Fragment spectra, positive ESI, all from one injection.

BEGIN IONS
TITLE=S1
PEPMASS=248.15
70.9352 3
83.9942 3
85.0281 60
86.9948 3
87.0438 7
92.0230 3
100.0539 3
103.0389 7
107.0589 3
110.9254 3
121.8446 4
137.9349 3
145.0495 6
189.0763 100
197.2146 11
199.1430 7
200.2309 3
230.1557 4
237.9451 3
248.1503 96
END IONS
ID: Unassigned. Elutes at 0.6 min. Energy setting: 20.

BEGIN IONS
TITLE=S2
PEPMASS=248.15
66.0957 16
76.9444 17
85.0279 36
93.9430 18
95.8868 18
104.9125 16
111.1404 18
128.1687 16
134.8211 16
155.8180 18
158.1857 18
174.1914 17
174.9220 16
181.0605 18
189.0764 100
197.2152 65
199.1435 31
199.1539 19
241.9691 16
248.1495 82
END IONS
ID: Not annotated. Elutes at 0.7 min. Energy setting: 20.

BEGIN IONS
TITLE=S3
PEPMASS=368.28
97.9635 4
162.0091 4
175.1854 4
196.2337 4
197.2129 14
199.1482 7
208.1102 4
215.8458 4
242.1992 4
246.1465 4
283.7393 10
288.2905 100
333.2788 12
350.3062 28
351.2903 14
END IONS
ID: Unassigned. Elutes at 0.8 min. Energy setting: 20.

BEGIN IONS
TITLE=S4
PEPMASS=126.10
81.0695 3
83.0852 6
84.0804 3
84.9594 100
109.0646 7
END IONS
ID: Unknown. Elutes at 1.7 min. Energy setting: 20.

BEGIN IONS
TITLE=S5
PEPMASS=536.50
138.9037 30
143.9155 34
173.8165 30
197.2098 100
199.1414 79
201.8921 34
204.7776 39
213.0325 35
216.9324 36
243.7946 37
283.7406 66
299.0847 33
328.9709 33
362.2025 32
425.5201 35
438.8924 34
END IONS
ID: Likely inorganic or metal-containing ion. Elutes at 5.9 min. Energy setting: 25.

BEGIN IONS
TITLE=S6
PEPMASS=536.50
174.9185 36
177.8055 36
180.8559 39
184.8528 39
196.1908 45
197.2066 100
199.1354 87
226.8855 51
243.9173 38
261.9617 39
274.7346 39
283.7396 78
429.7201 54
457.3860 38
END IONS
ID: Likely inorganic or metal-containing ion. Elutes at 6.2 min. Energy setting: 25.

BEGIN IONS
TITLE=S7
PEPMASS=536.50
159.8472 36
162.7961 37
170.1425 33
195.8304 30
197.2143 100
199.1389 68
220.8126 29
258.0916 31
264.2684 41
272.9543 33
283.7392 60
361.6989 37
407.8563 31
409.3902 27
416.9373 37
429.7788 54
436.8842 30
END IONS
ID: Likely inorganic or metal-containing ion. Elutes at 7.1 min. Energy setting: 25.

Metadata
Organism or sample type: Homo sapiens
Mass spectrometer: Thermo LTQ XL
Study design: Lipidomic profiling of lung tissue from non-small cell lung cancer patients (adenocarcinoma and squamous cell carcinoma) to find discriminant lipids. Tumor tissue was compared with paired adjacent and distant normal tissue, with discovery and validation sets.
Material: lung tissue
Method: reversed phase C18 UPLC, LTQ XL
Run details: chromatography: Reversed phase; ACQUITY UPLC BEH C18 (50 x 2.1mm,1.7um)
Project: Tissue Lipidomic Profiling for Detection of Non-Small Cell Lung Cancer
